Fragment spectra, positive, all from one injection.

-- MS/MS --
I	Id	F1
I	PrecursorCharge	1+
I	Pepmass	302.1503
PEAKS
114.0551,14 <C5H8NO2+>
116.0707,21 <C5H10NO2+>
118.0863,18 <C5H12NO2+>
120.0808,4
129.1023,11
130.0652,11 <C9H8N+>
132.0808,18 <C9H10N+>
139.0390,7 <C7H7O3+>
142.1228,7 <C8H16NO+>
143.1180,6 <C7H15N2O+>
144.0809,17 <C10H10N+>
159.0919,88 <C10H11N2+>
160.0952,5
170.0602,30 <C11H8NO+>
171.0764,8 <C7H11N2O3+>
172.0759,8 <C11H10NO+>
188.0707,6 <C11H10NO2+>
189.0759,5
205.0972,5 <C11H13N2O2+ (C5H7NO lost)>
211.1442,9
220.0970,5 <C12H14NO3+ (C4H6N2 lost)>
238.1077,33
256.1183,11
257.1292,12 <C15H17N2O2+ (CH3NO lost)>
284.1131,6
285.1237,100 <C16H17N2O3+ (NH3 lost)>
286.1272,10
302.1503,18 <precursor>
Interpretation: [M+H]+ of C16H19N3O3; a weak lead is trp-pro, NC(Cc1c[nH]c2ccccc12)C(=O)N1CCCC1C(=O)O or something close to it. Class: Carboxylic acids and derivatives. (p = 0.68). Retention 141 s.
Structure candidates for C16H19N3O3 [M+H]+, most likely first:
68% trp-pro, NC(Cc1c[nH]c2ccccc12)C(=O)N1CCCC1C(=O)O
32% not listed

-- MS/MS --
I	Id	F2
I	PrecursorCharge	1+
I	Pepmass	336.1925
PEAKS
110.0713,5 <C5H8N3+>
120.0809,30
121.0842,10
129.1024,17
136.0759,13 <C8H10NO+>
143.1181,100 <C7H15N2O+>
166.0865,25 <C9H12NO2+>
167.0898,5
171.1130,25 <C8H15N2O2+>
190.1228,20 <C12H16NO+>
191.1263,5
205.0974,10 <C11H13N2O2+>
318.1818,22 <C17H24N3O3+ (H2O lost)>
336.1918,21 <precursor>
Interpretation: Best ion formula, uncertain: C17H26N3O4+. Class: Carboxylic acids and derivatives. (p = 0.57). Retention 142 s.
Structure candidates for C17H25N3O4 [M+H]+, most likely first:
30% Gly-Leu-Phe, CC(C)CC(NC(=O)CN)C(=O)NC(Cc1ccccc1)C(=O)O
4% Val-Ala-Phe, CC(NC(=O)C(N)C(C)C)C(=O)NC(Cc1ccccc1)C(=O)O
3% Ala-Val-Phe, CC(N)C(=O)NC(C(=O)NC(Cc1ccccc1)C(=O)O)C(C)C
63% not listed

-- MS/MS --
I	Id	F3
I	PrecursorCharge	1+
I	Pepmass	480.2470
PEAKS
110.0714,46 <C5H8N3+>
116.0707,5 <C5H10NO2+>
120.0809,8
129.1023,16
136.0758,6 <C8H10NO+>
156.0770,100 <C6H10N3O2+>
178.1340,4 <C10H16N3+>
184.0970,5 <C9H14NO3+>
192.1020,5 <C11H14NO2+>
212.0919,43 <C10H14NO4+>
223.1555,36 <C11H19N4O+>
224.1593,7
229.1550,16 <C11H21N2O3+>
251.1505,55 <C12H19N4O2+>
252.0979,6 <C11H14N3O4+>
252.1543,10
269.1610,6 <C12H21N4O3+>
325.1761,20 <C16H25N2O5+>
366.2137,16 <C17H28N5O4+>
480.2460,17 <precursor>
Interpretation: Best ion formula, uncertain: C22H34N5O7+. (p = 0.75). Retention 142 s.

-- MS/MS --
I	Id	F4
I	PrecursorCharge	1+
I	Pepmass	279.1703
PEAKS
120.0809,43
166.0864,100 <C9H12NO2+>
167.0897,4
233.1651,7 <C14H21N2O+ (CH2O2 lost)>
279.1705,30 <precursor>
Interpretation: [M+H]+ of C15H22N2O3; a weak lead is H-Leu-Phe-OH, CC(C)CC(N)C(=O)NC(Cc1ccccc1)C(=O)O or something close to it. Class: Carboxylic acids and derivatives. (p = 0.58). Retention 143 s.

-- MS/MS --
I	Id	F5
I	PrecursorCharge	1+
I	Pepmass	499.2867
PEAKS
110.0714,20 <C5H8N3+>
116.0707,7 <C5H10NO2+>
120.0809,7
129.1023,20
136.0759,7 <C8H10NO+>
156.0770,5 <C6H10N3O2+>
175.1191,21 <C6H15N4O2+>
183.1495,5 <C10H19N2O+>
211.1443,7 <C11H19N2O2+>
212.0921,6 <C10H14NO4+>
229.1550,6 <C11H21N2O3+>
306.1569,5 <C14H20N5O3+>
334.1514,6
368.2298,5 <C17H30N5O4+>
385.2562,100 <C17H33N6O4+>
386.2597,13
499.2879,29 <precursor>
Interpretation: Best ion formula, uncertain: C22H39N6O7+. (p = 0.55). Retention 144 s.

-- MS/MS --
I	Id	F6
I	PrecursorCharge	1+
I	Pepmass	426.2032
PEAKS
110.0714,5 <C5H8N3+>
116.0707,86 <C5H10NO2+>
120.0809,60
129.1023,12
136.0758,78 <C8H10NO+>
197.1287,5 <C10H17N2O2+>
213.1235,5 <C10H17N2O3+>
267.1091,7
279.1342,7 <C14H19N2O4+>
283.1443,100 <C17H19N2O2+>
284.1482,9
311.1393,7 <C18H19N2O3+>
Interpretation: Likely Phe-Tyr-Pro, NC(Cc1ccccc1)C(=O)NC(Cc1ccc(O)cc1)C(=O)N1CCCC1C(=O)O or a close isomer (C23H27N3O5, [M+H]+). Class: Carboxylic acids and derivatives. (p = 0.73). Retention 145 s.
Structure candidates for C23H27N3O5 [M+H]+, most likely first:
73% Phe-Tyr-Pro, NC(Cc1ccccc1)C(=O)NC(Cc1ccc(O)cc1)C(=O)N1CCCC1C(=O)O
27% not listed

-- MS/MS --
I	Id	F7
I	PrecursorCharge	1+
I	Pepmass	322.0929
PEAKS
107.0493,73 <C7H7O+>
110.0714,12
113.0234,18 <C5H5O3+>
119.0492,20 <C8H7O+>
120.0809,40
123.0441,28 <C7H7O2+>
129.1023,42
135.0679,19 <C8H9NO+•>
136.0758,48 <C8H10NO+>
147.0442,27 <C9H7O2+>
165.0548,90 <C9H9O3+>
166.0864,20 <C9H12NO2+>
170.0448,23 <C7H8NO4+>
173.1287,16
175.1191,16
178.0864,14 <C10H12NO2+>
182.0813,26 <C9H12NO3+>
186.0914,17 <C12H12NO+>
198.0396,13 <C8H8NO5+>
212.0708,19 <C13H10NO2+>
214.0865,54 <C13H12NO2+>
215.1393,48
230.0815,100 <C13H12NO3+ (C2H4O4 lost)>
248.0921,32 <C13H14NO4+ (C2H2O3 lost)>
258.0764,44 <C14H12NO4+ (CH2O2 + H2O lost)>
275.1390,18
276.0869,72 <C14H14NO5+ (CH2O2 lost)>
297.1925,15
Interpretation: C15H16NO7+; most likely C15H15NO7 as [M+H]+. No structure assigned. Class: Carboxylic acids and derivatives. (p = 0.87). Retention 145 s.

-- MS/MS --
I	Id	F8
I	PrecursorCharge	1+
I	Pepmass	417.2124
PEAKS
110.0714,5 <C5H8N3+>
120.0809,8
127.0867,6 <C6H11N2O+>
129.1024,11
155.0817,6 <C7H11N2O2+>
156.0770,4 <C6H10N3O2+>
173.0923,100 <C7H13N2O3+>
217.1339,35 <C13H17N2O+>
245.1287,14 <C14H17N2O2+>
287.1714,4 <C12H23N4O4+>
329.1711,4
417.2146,7 <precursor>
Interpretation: [M+H]+ of C21H28N4O5; a weak lead is O=C(O)CNC(=O)C1CCCN1C(=O)C(Cc1ccccc1)NC(=O)C1CCCN1 or something close to it. (p = 0.51). Retention 145 s.
Structure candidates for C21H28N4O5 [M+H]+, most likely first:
51% O=C(O)CNC(=O)C1CCCN1C(=O)C(Cc1ccccc1)NC(=O)C1CCCN1
49% not listed

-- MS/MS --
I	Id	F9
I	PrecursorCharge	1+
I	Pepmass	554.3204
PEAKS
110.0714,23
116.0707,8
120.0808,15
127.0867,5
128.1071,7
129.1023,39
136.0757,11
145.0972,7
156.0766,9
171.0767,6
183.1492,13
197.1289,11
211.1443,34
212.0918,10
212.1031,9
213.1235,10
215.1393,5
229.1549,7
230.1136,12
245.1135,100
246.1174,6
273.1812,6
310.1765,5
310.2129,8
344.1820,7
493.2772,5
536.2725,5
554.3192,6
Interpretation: Low-mass fragments fit 171.0767 C7H11N2O3+, 156.0766 C6H10N3O2+, 145.0972 C6H13N2O2+, 136.0757 C8H10NO+, 128.1071 C7H14NO+, 116.0707 C5H10NO2+, 110.0714 C5H8N3+. Retention 146 s.

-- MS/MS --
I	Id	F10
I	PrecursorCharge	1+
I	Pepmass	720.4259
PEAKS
116.0709,4 <C5H10NO2+>
127.0869,5 <C6H11N2O+>
129.1023,21
136.0758,6 <C8H10NO+>
169.0975,4 <C8H13N2O2+>
171.0764,10 <C7H11N2O3+>
195.1126,4 <C10H15N2O2+>
212.1395,6 <C10H18N3O2+>
226.1190,5 <C10H16N3O3+>
230.1502,28 <C10H20N3O3+>
238.1556,5 <C12H20N3O2+>
256.1665,8 <C12H22N3O3+>
261.1235,5 <C14H17N2O3+>
270.1810,5 <C13H24N3O3+>
279.1342,47 <C14H19N2O4+>
311.2076,20
329.2189,31 <C15H29N4O4+>
341.2553,19 <C17H33N4O3+>
343.2336,10 <C16H31N4O4+>
369.2500,53
370.2534,5
392.2185,11
407.2654,6
414.3083,17 <C20H40N5O4+>
424.2922,6
442.3029,100
443.3064,14
720.4297,13 <precursor>
Interpretation: [M+H]+ of C35H57N7O9; a weak lead is CCC(C)C(NC(=O)C(NC(=O)C(CCCCN)NC(=O)C(N)C(C)O)C(C)C)C(=O)N1CCCC1C(=O)NC(Cc1ccc(O)cc1)C(=O)O or something close to it. (p = 0.50). Retention 146 s.

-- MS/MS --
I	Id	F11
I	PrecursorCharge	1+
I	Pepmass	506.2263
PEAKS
102.0550,7 <C4H8NO2+>
110.0714,35 <C5H8N3+>
116.0707,19 <C5H10NO2+>
120.0809,21
129.1024,36
132.1021,7 <C6H14NO2+>
136.0757,12 <C8H10NO+>
166.0613,23 <C7H8N3O2+>
166.0866,7 <C9H12NO2+>
182.1178,9 <C10H16NO2+>
206.0927,38 <C10H12N3O2+>
213.1237,10 <C10H17N2O3+>
229.1549,8 <C11H21N2O3+>
234.0876,100 <C11H12N3O3+>
234.1240,46 <C12H16N3O2+>
235.0918,8
263.1392,7 <C14H19N2O3+>
273.1711,19 <C15H21N4O+>
301.1660,15
310.1759,10 <C15H24N3O4+>
319.1769,76 <C16H23N4O3+>
320.1805,7
329.1619,12 <C17H21N4O3+>
347.1719,71 <C17H23N4O4+>
348.1754,8
421.2537,12
469.2744,15
506.2237,16 <precursor>
Interpretation: C23H32N5O8+; most likely C23H31N5O8 as [M+H]+. No structure assigned. This scan alone may not settle the call. (p = 0.71). Retention 147 s.

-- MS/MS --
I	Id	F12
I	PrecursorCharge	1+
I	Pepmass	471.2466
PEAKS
102.0551,14 <C4H8NO2+>
110.0714,17 <C5H8N3+>
120.0809,17
129.1023,59
130.0500,22 <C5H8NO3+>
130.0864,16 <C6H12NO2+>
136.0759,19 <C8H10NO+>
147.1130,34 <C6H15N2O2+>
148.0605,100 <C5H10NO4+>
174.0552,28 <C10H8NO2+>
175.1190,18 <C6H15N4O2+>
183.1494,53 <C10H19N2O+>
195.1494,19 <C11H19N2O+>
197.1287,30 <C10H17N2O2+>
211.1080,14 <C10H15N2O3+>
211.1443,56 <C11H19N2O2+>
212.0919,87 <C10H14NO4+>
225.1237,24 <C11H17N2O3+>
229.1549,28 <C11H21N2O3+>
231.0978,14 <C9H15N2O5+>
241.1549,23 <C12H21N2O3+>
245.1136,23 <C10H17N2O5+>
247.1292,69 <C10H19N2O5+>
260.1971,14 <C12H26N3O3+>
261.1448,24 <C11H21N2O5+>
325.1761,45 <C16H25N2O5+>
357.2499,62 <C17H33N4O4+>
427.3035,18
Interpretation: C21H35N4O8+; most likely C21H34N4O8 as [M+H]+. No structure assigned. (p = 0.75). Retention 147 s.

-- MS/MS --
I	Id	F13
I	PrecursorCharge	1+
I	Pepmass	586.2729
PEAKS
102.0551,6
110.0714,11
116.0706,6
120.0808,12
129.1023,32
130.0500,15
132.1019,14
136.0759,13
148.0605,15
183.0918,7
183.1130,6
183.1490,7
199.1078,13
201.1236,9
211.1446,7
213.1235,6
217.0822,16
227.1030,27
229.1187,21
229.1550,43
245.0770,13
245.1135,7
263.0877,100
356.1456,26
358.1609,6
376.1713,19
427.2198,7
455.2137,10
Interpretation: Low-mass fragments fit 136.0759 C8H10NO+, 132.1019 C6H14NO2+, 130.0500 C5H8NO3+, 116.0706 C5H10NO2+, 110.0714 C5H8N3+, 102.0551 C4H8NO2+. Formula candidates: C25H40N5O11+ (score 0.21, explains 100%). Retention 147 s.

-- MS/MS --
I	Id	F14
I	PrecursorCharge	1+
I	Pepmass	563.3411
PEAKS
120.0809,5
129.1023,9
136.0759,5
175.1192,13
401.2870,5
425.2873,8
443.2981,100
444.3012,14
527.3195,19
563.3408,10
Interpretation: Neutral losses: 2 H2O to 527.3195. Retention 150 s.

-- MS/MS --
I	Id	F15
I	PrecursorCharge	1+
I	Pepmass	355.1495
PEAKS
120.0808,6
128.0319,6
129.1022,7
152.0708,9 <C8H10NO2+>
162.1027,8
166.0864,76 <C9H12NO2+>
167.0896,5
167.1181,6 <C9H15N2O+>
195.0765,9 <C9H11N2O3+>
210.0762,100 <C10H12NO4+>
211.0796,6
213.1236,4 <C10H17N2O3+>
225.1235,5 <C11H17N2O3+>
241.0820,17 <C10H13N2O5+>
241.1160,12
243.1341,5 <C11H19N2O4+>
265.1548,10 <C14H21N2O3+ (C2H2O4 lost)>
309.1447,27 <C15H21N2O5+ (CH2O2 lost)>
311.1603,56 <C15H23N2O5+ (CO2 lost)>
312.1640,5
355.1485,27 <precursor>
Interpretation: C16H23N2O7+; most likely C16H22N2O7 as [M+H]+. No structure assigned. Class: Carboxylic acids and derivatives. (p = 0.89). Retention 150 s.

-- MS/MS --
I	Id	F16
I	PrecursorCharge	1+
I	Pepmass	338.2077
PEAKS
128.0707,14 <C6H10NO2+>
167.1544,100 <C10H19N2+>
168.1577,5
195.1493,81 <C11H19N2O+>
196.1528,5
223.1443,88 <C12H19N2O2+>
224.1478,5
241.1548,11 <C12H21N2O3+ (C5H7NO lost)>
338.2076,6 <precursor>
Interpretation: C17H28N3O4+; most likely C17H27N3O4 as [M+H]+. No structure assigned. Class: Carboxylic acids and derivatives. (p = 0.89). Retention 150 s.

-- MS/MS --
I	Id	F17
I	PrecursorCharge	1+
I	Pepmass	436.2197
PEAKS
110.0714,6 <C5H8N3+>
116.0707,5 <C5H10NO2+>
120.0808,16
129.1023,17
136.0759,5 <C8H10NO+>
158.0927,5 <C6H12N3O2+>
166.0864,5 <C9H12NO2+>
167.1545,7 <C10H19N2+>
175.1191,25 <C6H15N4O2+>
190.0976,5 <C10H12N3O+>
223.1443,7 <C12H19N2O2+>
225.1235,8 <C11H17N2O3+>
243.1341,5 <C11H19N2O4+>
245.1135,12 <C10H17N2O5+>
246.1173,4
262.1077,5 <C14H16NO4+>
265.1549,5 <C14H21N2O3+>
305.1617,7 <C15H21N4O3+>
322.1877,100 <C15H24N5O3+>
323.1910,12
436.2198,35 <precursor>
Interpretation: Best ion formula, uncertain: C20H30N5O6+. (p = 0.77). Retention 151 s.

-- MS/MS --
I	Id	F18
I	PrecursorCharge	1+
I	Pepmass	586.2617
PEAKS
110.0713,7 <C5H8N3+>
120.0808,11
129.1023,25
136.0758,42 <C8H10NO+>
148.0604,13 <C5H10NO4+>
175.1191,6
178.0864,65 <C10H12NO2+>
212.1284,8 <C11H18NO3+>
229.1549,16 <C11H21N2O3+>
245.1651,8 <C15H21N2O+>
249.1600,52 <C14H21N2O2+>
250.1636,4
261.1448,32 <C11H21N2O5+>
262.1078,5 <C14H16NO4+>
273.1601,21 <C16H21N2O2+>
274.1874,15
277.1549,25 <C15H21N2O3+>
291.1706,100 <C16H23N2O3+>
292.1738,11
301.1548,15 <C17H21N2O3+>
305.1499,7 <C16H21N2O4+>
319.1656,23 <C17H23N2O4+>
327.1704,18 <C19H23N2O3+>
355.1656,7
357.1814,5 <C20H25N2O4+>
375.1918,13 <C20H27N2O5+>
466.2191,4 <C22H32N3O8+>
502.2190,6 <C25H32N3O8+ (CH8O4 lost)>
Interpretation: Best ion formula, uncertain: C26H40N3O12+. (p = 0.55). Retention 151 s.

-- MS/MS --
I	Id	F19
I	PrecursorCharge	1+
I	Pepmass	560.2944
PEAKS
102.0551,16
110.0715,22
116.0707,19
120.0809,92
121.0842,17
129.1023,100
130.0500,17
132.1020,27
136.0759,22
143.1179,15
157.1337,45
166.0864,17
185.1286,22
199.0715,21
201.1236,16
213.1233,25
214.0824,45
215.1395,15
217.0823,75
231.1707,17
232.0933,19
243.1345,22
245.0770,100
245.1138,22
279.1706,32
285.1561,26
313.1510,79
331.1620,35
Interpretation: Low-mass fragments fit 157.1337 C8H17N2O+, 143.1179 C7H15N2O+, 136.0759 C8H10NO+, 132.1020 C6H14NO2+, 130.0500 C5H8NO3+, 116.0707 C5H10NO2+, 110.0715 C5H8N3+, 102.0551 C4H8NO2+. Retention 153 s.

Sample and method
Organism or sample type: Paenibacillus sp. OV031
MS platform: Q Exactive
Strain: Paenibacillus sp. OV031
Extract: methanol-water (1:1)
Medium: R2A
Material: culture supernatant
Method: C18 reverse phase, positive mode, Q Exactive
Study: Populus trees 153 microbial isolates
